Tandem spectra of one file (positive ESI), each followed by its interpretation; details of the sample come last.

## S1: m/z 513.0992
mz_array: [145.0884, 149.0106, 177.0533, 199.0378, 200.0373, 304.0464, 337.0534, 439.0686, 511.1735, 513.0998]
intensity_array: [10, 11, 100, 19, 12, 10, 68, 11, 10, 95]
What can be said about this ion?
Best ion formula, uncertain: C23H22NaO12+. A better scan would help confirm this. Estimated probability 0.82. Retention time: 3.2 min.
Fragment ions: 513.0998 C23H22NaO12+ (precursor); 199.0378 C12H7O3+; 177.0533 C10H9O3+

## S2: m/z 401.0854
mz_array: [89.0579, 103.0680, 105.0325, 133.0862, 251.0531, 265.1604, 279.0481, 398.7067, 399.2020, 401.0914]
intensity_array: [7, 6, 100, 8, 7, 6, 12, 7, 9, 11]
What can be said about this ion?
Best ion formula, uncertain: C20H17O9+. This ion alone may not settle the call. Estimated probability 0.73. Retention time: 3.2 min.
Fragment ions: 279.0481 C13H11O7+ loss of C7H6O2; 251.0531 C12H11O6+ loss of C8H6O3; 105.0325 C7H5O+

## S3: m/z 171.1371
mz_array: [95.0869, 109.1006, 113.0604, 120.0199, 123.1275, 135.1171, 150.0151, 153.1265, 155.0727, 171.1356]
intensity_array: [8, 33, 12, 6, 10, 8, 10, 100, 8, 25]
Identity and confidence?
Ion C10H19O2+, likely [M+H]+ of C10H18O2; structure open. A better scan would help confirm this. Estimated probability 0.88. Retention time: 3.3 min.
Ranked candidates for C10H18O2 [M+H]+: delta-Decalactone, CCCCCC1CCCC(=O)O1 (0.19); Citronellic acid, CC(C)=CCCC(C)CC(=O)O (0.08); not listed (0.73)
Fragment ions: 171.1356 C10H19O2+ (precursor); 153.1265 C10H17O+ loss of H2O; 135.1171 C10H15+ loss of 2 H2O; 109.1006 C8H13+ loss of C2H6O2

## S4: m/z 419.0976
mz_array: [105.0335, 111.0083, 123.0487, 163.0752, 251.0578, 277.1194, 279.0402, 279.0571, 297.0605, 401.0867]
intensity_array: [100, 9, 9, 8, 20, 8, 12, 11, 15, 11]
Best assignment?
Ion formula C20H19O10+; adduct and structure open. A better scan would help confirm this. Estimated probability 0.94. Retention time: 3.3 min.
Fragment ions: 401.0867 C20H17O9+ loss of H2O; 297.0605 C13H13O8+ loss of C7H6O2; 163.0752 C10H11O2+; 105.0335 C7H5O+

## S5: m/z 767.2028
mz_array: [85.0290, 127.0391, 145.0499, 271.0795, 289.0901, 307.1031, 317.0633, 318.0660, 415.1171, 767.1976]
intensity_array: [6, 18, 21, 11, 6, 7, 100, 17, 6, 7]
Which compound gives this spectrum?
Ion C34H39O20+, likely [M+H]+ of C34H38O20; structure open. Estimated probability 0.85. Retention time: 3.3 min.
Ranked candidates for C34H38O20 [M+H]+: COc1cc(-c2oc3cc(O)cc(O)c3c(=O)c2OC2OC(COC(=O)CC(C)(O)CC(=O)O)C(O)C(O)C2OC2OC(C)C(=O)C(O)C2O)ccc1O (in silico) (0.11); not listed (0.89)
Fragment ions: 767.1976 C34H39O20+ (precursor); 415.1171 C25H19O6+; 317.0633 C16H13O7+; 289.0901 C12H17O8+; 271.0795 C12H15O7+; 145.0499 C6H9O4+; 127.0391 C6H7O3+; 85.0290 C4H5O2+

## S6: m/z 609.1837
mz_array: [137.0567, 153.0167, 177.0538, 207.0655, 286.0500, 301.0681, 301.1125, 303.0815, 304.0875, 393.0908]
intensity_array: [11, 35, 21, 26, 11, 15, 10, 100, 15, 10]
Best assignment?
Best ion formula, uncertain: C28H33O15+. A better scan would help confirm this. Retention time: 3.4 min.

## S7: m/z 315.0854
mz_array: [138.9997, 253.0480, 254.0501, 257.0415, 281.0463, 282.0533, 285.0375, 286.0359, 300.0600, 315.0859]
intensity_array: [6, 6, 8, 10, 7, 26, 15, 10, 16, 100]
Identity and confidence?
Ion C17H15O6+, likely [M+H]+ of C17H14O6; structure open. Retention time: 3.4 min.

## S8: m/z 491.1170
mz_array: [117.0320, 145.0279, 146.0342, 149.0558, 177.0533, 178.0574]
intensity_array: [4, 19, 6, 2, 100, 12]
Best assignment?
Best ion formula, uncertain: C23H23O12+. A better scan would help confirm this. Estimated probability 0.78. Retention time: 3.4 min.
Fragment ions: 177.0533 C10H9O3+; 145.0279 C9H5O2+

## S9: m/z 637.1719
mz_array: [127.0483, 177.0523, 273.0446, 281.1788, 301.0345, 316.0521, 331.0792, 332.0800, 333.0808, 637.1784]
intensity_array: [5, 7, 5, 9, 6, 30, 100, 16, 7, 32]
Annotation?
Best ion formula, uncertain: C29H33O16+. A better scan would help confirm this. Estimated probability 0.77. Retention time: 3.4 min.
Fragment ions: 637.1784 C29H33O16+ (precursor); 331.0792 C17H15O7+; 301.0345 C15H9O7+; 273.0446 C7H13O11+

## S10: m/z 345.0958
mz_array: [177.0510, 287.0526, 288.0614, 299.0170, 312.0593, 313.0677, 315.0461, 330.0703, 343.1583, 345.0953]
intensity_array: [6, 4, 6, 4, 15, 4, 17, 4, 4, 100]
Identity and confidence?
Ion formula C18H17O7+; adduct and structure open. Retention time: 3.5 min.

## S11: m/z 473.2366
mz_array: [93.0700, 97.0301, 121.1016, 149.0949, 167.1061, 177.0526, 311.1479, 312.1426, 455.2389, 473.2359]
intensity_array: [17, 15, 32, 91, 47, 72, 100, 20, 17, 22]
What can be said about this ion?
Best ion formula, uncertain: C23H37O10+. Estimated probability 0.70. Retention time: 3.5 min.
Fragment ions: 473.2359 C23H37O10+ (precursor); 311.1479 C16H23O6+ loss of C7H14O4; 167.1061 C10H15O2+; 149.0949 C10H13O+; 121.1016 C9H13+; 93.0700 C7H9+

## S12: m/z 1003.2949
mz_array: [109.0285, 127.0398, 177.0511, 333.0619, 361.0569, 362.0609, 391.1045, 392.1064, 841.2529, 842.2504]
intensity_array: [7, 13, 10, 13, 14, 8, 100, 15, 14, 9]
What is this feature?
No confident match or formula. Retention time: 3.6 min.

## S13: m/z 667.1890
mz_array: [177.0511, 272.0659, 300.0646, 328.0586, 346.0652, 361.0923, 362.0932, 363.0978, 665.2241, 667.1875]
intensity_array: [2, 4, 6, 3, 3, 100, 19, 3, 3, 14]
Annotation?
Tentatively COc1cc(-c2cc(=O)c3c(O)c(OC)c(O)c(OC)c3o2)ccc1OC1OC(COC(=O)CC(C)(O)CC(=O)O)C(O)C(O)C1O or a related isomer (C30H34O17, [M+H]+). Likely class: Flavonoids. Estimated probability 0.52. Retention time: 3.6 min.
Ranked candidates for C30H34O17 [M+H]+: COc1cc(-c2cc(=O)c3c(O)c(OC)c(OC4OC(COC(=O)CC(C)(O)CC(=O)O)C(O)C(O)C4O)c(OC)c3o2)ccc1O (0.13); COc1cc(-c2cc(=O)c3c(O)c(OC)c(O)c(OC)c3o2)ccc1OC1OC(COC(=O)CC(C)(O)CC(=O)O)C(O)C(O)C1O (0.09); COc1cc(-c2cc(=O)c3c(O)c(OC)c(OC4OC(COC(=O)CC(C)(O)CC(=O)O)C(O)C(O)C4O)cc3o2)cc(OC)c1O (in silico) (0.07); not listed (0.71)
Fragment ions: 667.1875 C30H35O17+ (precursor); 361.0923 C18H17O8+

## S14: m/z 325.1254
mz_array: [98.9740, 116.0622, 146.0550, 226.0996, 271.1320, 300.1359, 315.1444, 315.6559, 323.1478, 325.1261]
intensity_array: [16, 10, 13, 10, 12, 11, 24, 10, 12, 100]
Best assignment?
Unassigned. Retention time: 3.6 min.

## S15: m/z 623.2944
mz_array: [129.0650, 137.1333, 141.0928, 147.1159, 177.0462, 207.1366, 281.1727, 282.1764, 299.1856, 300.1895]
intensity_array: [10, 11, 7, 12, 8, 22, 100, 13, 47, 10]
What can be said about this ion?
Not annotated. Retention time: 3.6 min.

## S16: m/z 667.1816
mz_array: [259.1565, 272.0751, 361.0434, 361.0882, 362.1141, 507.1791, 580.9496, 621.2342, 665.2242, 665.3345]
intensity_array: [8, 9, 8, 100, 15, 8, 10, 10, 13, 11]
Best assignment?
Best ion formula, uncertain: C30H35O17+. A better scan would help confirm this. Retention time: 3.6 min.

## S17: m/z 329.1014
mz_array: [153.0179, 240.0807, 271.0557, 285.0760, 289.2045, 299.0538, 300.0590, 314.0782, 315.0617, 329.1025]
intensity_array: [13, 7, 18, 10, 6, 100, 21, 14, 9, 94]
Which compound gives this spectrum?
Ion C18H17O6+, likely [M+H]+ of C18H16O6; structure open. A better scan would help confirm this. Estimated probability 0.84. Retention time: 3.7 min.
Ranked candidates for C18H16O6 [M+H]+: 4'-Hydroxy-5,6,7-trimethoxyflavone, COc1cc2oc(-c3ccc(O)cc3)cc(=O)c2c(OC)c1OC (0.06); 5-Hydroxy-7,8,4'-trimethoxyflavone, COc1ccc(-c2cc(=O)c3c(O)cc(OC)c(OC)c3o2)cc1 (0.05); not listed (0.89)
Fragment ions: 329.1025 C18H17O6+ (precursor); 314.0782 C17H14O6+•; 299.0538 C16H11O6+ loss of C2H6; 285.0760 C16H13O5+ loss of C2H4O; 153.0179 C7H5O4+ loss of C11H12O2

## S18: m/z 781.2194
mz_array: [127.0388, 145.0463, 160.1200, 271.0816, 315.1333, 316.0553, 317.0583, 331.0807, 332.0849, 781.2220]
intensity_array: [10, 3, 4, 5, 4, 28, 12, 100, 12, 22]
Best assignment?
Best ion formula, uncertain: C35H41O20+. Estimated probability 0.82. Retention time: 3.8 min.
Fragment ions: 781.2220 C35H41O20+ (precursor); 331.0807 C17H15O7+; 316.0553 C16H12O7+•; 271.0816 C12H15O7+; 127.0388 C6H7O3+

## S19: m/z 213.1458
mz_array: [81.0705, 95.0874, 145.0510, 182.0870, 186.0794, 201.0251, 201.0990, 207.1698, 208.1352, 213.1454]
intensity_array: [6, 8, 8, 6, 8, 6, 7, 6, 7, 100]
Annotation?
Best ion formula, uncertain: C10H22NaO3+. This ion alone may not settle the call. Retention time: 3.8 min.

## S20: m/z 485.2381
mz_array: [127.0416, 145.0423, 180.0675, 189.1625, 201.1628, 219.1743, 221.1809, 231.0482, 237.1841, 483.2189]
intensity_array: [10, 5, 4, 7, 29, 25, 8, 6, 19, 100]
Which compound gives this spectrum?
Best ion formula, uncertain: C24H37O10+. Retention time: 3.8 min.

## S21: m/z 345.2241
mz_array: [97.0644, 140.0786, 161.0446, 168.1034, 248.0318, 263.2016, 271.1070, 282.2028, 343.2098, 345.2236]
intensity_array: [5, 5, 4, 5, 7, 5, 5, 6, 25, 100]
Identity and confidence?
Ion formula C16H34NaO6+; adduct and structure open. This ion alone may not settle the call. Retention time: 3.8 min.

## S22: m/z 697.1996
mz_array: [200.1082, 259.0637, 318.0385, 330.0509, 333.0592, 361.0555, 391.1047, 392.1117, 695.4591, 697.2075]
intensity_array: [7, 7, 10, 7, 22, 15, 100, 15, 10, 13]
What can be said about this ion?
Best ion formula, uncertain: C31H37O18+. A better scan would help confirm this. Estimated probability 0.80. Retention time: 3.8 min.
Fragment ions: 391.1047 C12H23O14+; 361.0555 C17H13O9+; 333.0592 C16H13O8+; 259.0637 C7H15O10+

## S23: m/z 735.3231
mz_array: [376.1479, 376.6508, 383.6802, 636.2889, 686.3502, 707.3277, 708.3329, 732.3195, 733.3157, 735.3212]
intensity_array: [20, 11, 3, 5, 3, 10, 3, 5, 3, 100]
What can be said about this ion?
Tentatively Citrusin II, CC1NC(=O)C2CCCN2C(=O)CNC(=O)CNC(=O)C(Cc2c[nH]c3ccccc23)NC(=O)C(Cc2ccccc2)NC(=O)C2CCCN2C1=O or a related isomer (C37H44N8O7, [M+Na]+). A better scan would help confirm this. Estimated probability 0.50. Retention time: 3.9 min.
Fragment ions: 707.3277 C36H44N8NaO6+ loss of CO

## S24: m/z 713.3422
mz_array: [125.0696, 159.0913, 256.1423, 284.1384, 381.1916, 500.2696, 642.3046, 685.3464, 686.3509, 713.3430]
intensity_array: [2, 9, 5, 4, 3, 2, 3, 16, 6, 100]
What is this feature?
Neutral losses: CO to 685.3464. Retention time: 3.9 min.

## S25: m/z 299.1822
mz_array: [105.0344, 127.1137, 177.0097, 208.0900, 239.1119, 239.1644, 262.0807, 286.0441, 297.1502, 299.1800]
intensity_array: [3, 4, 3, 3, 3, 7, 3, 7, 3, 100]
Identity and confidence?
Unknown. Retention time: 4.0 min.

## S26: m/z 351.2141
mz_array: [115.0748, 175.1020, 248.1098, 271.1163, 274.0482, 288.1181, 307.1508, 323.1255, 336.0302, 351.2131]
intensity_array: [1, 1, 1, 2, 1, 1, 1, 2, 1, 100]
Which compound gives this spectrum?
Best ion formula, uncertain: C20H31O5+. A better scan would help confirm this. Retention time: 4.1 min.

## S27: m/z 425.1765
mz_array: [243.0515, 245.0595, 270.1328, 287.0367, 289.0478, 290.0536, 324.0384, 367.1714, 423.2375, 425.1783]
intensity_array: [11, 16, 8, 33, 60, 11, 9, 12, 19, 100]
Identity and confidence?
Ion formula C19H30NaO9+; adduct and structure open. A better scan would help confirm this. Retention time: 4.1 min.

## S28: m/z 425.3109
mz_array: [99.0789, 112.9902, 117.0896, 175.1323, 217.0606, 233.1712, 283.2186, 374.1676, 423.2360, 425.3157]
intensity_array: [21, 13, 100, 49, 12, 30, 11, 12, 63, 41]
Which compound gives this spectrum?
Likely PPG (7), CC(O)COC(C)COC(C)COC(C)COC(C)COC(C)COC(C)CO (C21H44O8, [M+H]+). Retention time: 4.2 min.

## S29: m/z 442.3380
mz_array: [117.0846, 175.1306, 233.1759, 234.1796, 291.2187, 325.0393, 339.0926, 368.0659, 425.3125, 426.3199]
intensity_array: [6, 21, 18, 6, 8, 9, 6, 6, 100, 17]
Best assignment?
Best ion formula, uncertain: C21H48NO8+. A better scan would help confirm this. Retention time: 4.3 min.

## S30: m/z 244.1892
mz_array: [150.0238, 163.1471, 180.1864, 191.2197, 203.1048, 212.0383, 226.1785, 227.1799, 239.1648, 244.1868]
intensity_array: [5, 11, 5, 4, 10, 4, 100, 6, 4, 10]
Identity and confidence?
Tentatively N-Undecanoylglycine, CCCCCCCCCCC(=O)NCC(=O)O or a related isomer (C13H25NO3, [M+H]+). Estimated probability 0.58. Retention time: 4.3 min.
Ranked candidates for C13H25NO3 [M+H]+: N-Undecanoylglycine, CCCCCCCCCCC(=O)NCC(=O)O (0.43); not listed (0.57)
Fragment ions: 226.1785 C13H24NO2+ loss of H2O; 163.1471 C12H19+ loss of CH7NO3

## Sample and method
Organism: Citrus sinensis
MS platform: maXis 4G
Study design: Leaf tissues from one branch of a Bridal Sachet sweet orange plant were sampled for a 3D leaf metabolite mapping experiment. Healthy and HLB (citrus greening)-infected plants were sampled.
Material: leaf
Extract: ethanol (100%)
Data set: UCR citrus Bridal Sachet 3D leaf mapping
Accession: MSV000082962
